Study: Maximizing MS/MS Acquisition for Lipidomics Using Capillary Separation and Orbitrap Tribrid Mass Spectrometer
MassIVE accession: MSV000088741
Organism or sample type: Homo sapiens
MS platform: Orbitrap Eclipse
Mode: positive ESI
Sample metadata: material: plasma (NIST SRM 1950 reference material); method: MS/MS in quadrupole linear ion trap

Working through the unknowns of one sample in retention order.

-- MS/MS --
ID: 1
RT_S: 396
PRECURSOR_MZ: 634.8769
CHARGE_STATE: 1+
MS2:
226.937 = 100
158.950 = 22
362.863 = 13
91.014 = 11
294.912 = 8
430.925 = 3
Likely inorganic or metal-containing ion.

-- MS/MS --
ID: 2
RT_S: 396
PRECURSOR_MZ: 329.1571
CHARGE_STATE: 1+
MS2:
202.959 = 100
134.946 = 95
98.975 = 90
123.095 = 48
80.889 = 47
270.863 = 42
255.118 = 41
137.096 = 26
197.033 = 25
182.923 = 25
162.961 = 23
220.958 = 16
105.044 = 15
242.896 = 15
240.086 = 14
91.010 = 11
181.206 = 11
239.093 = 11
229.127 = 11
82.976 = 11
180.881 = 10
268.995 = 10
No confident formula. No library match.

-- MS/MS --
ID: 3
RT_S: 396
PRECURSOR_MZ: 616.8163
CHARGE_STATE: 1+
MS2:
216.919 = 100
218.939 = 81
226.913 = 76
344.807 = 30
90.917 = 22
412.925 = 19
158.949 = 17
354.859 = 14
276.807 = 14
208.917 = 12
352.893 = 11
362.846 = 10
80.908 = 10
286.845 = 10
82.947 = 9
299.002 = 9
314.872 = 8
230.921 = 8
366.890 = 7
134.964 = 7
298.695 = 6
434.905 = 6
Likely inorganic or metal-containing ion.

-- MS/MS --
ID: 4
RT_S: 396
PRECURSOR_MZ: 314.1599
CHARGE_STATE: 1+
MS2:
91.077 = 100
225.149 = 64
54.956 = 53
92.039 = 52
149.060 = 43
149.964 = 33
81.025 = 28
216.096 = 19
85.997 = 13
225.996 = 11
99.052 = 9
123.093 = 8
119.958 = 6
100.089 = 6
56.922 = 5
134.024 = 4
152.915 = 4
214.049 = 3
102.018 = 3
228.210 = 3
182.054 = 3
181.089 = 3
Best ion formula, uncertain: C15H24NO6+. Some main peaks are unassigned, so the spectrum may be mixed.

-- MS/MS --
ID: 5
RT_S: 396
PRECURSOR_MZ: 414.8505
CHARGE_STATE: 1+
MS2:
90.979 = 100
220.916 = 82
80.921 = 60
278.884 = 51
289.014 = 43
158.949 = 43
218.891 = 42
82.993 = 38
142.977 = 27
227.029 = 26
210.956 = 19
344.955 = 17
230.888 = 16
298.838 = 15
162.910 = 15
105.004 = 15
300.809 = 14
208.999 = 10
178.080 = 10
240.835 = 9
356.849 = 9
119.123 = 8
Likely inorganic or metal-containing ion.

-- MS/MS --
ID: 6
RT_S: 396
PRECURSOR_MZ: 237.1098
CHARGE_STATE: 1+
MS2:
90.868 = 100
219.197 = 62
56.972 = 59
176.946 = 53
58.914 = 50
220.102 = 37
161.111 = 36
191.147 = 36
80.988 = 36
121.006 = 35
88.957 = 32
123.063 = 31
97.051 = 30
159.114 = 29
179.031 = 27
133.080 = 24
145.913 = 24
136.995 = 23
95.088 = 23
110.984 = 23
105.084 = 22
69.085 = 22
No confident formula. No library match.

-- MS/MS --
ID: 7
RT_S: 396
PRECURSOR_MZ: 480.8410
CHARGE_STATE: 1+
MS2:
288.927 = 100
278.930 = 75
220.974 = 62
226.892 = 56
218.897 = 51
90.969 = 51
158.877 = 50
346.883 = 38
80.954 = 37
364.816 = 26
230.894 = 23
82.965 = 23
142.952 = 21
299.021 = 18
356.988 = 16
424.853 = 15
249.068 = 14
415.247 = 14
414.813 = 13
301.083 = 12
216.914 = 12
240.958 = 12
Likely inorganic or metal-containing ion.

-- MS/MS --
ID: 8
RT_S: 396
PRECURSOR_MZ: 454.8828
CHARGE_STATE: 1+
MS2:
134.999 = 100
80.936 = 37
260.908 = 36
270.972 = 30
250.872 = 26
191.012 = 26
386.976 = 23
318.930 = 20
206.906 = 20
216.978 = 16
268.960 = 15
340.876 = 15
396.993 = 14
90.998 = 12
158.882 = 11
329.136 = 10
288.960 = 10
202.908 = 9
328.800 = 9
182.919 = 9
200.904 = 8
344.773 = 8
Likely inorganic or metal-containing ion.

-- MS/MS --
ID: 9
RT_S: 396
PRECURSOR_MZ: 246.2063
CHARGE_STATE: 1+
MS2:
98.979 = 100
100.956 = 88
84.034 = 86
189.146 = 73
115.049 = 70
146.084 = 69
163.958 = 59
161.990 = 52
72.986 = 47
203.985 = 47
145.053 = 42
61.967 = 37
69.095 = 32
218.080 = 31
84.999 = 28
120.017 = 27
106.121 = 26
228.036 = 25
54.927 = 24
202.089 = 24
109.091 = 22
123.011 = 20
Best ion formula, uncertain: C13H28NO3+. Some main peaks are unassigned, so the spectrum may be mixed.

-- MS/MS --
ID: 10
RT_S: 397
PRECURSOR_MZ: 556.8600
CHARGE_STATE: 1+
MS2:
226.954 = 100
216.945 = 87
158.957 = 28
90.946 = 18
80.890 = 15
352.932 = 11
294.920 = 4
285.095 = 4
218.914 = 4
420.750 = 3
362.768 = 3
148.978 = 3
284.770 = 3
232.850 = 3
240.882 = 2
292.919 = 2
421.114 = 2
Likely inorganic or metal-containing ion.

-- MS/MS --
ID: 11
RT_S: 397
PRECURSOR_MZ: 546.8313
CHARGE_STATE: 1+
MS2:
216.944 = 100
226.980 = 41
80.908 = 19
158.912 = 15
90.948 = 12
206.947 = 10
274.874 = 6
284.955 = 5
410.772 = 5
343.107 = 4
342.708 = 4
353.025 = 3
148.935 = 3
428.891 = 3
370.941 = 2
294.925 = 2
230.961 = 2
Likely inorganic or metal-containing ion.

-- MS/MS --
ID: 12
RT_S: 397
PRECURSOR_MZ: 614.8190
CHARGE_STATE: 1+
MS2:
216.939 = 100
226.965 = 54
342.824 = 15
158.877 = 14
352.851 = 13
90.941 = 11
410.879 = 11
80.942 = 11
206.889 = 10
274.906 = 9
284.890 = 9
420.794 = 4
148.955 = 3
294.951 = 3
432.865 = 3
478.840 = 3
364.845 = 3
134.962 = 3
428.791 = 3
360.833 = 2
Likely inorganic or metal-containing ion.

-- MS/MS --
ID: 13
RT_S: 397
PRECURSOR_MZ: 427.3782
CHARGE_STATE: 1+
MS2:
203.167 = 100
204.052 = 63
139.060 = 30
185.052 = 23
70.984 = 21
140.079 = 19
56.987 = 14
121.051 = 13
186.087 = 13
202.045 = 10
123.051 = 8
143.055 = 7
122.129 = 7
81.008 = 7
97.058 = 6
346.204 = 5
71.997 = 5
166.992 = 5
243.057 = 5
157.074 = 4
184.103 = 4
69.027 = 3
Composition C26H51O4+; not identified further. This scan alone may not settle the call. Some main peaks are unassigned, so the spectrum may be mixed.

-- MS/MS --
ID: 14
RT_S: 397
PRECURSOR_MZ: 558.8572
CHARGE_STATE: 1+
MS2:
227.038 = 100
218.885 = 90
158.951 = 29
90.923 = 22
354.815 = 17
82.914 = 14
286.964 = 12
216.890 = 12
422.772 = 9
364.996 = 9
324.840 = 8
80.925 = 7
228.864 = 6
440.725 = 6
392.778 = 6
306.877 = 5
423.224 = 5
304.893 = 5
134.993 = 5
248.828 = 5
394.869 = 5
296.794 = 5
Likely inorganic or metal-containing ion.

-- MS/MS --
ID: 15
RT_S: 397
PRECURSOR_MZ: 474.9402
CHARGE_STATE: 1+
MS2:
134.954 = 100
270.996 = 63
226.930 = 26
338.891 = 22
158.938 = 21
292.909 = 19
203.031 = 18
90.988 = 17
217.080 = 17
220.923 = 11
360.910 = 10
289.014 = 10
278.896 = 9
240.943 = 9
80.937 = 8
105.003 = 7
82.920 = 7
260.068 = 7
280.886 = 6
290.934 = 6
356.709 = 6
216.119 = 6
Likely inorganic or metal-containing ion.

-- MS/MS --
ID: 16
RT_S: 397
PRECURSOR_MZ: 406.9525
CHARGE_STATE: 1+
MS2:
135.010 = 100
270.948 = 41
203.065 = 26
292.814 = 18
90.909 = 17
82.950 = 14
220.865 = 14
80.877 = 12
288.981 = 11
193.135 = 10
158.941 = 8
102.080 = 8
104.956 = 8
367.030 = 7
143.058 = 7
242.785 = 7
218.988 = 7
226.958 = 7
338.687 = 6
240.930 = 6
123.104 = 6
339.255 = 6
Likely inorganic or metal-containing ion.

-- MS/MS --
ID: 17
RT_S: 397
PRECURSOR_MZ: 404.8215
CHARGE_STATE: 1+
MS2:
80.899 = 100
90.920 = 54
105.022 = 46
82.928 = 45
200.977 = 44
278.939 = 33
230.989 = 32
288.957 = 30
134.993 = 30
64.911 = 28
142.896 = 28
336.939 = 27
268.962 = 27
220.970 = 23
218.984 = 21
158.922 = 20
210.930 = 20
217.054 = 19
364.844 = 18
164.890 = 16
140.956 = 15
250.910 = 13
Likely inorganic or metal-containing ion.

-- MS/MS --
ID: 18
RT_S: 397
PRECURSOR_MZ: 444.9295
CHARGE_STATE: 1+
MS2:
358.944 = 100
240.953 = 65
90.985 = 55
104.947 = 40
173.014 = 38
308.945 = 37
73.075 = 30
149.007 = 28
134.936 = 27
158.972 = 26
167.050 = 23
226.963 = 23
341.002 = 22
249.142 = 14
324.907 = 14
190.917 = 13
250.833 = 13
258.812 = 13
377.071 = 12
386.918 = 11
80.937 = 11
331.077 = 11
Likely inorganic or metal-containing ion.

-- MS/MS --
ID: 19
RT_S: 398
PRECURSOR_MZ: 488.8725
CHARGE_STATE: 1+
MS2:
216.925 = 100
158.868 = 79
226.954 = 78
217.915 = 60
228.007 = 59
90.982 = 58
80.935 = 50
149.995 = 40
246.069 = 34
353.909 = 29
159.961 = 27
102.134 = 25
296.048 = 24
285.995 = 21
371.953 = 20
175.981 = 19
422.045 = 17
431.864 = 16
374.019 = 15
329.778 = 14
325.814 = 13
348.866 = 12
Likely inorganic or metal-containing ion.

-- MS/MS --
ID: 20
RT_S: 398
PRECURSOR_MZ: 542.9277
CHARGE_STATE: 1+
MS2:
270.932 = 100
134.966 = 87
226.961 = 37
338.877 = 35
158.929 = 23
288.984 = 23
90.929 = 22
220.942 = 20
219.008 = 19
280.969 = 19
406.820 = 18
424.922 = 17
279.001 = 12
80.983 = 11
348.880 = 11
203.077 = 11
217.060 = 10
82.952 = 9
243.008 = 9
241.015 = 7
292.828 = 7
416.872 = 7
Likely inorganic or metal-containing ion.

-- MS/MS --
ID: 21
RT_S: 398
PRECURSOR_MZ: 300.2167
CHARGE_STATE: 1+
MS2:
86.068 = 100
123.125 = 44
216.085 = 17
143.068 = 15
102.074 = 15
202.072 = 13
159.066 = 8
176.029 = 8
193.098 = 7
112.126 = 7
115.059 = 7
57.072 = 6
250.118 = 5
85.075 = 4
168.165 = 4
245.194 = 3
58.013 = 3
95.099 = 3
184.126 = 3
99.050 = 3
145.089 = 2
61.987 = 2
Composition C16H30NO4+; not identified further. This scan alone may not settle the call. Some main peaks are unassigned, so the spectrum may be mixed.

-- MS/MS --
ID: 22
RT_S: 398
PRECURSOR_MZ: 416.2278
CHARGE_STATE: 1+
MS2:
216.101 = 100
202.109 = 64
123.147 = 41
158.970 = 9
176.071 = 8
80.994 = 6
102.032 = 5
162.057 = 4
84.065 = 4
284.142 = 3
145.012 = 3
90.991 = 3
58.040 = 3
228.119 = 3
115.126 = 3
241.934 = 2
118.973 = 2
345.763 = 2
Composition C20H34NO8+; not identified further. This scan alone may not settle the call.
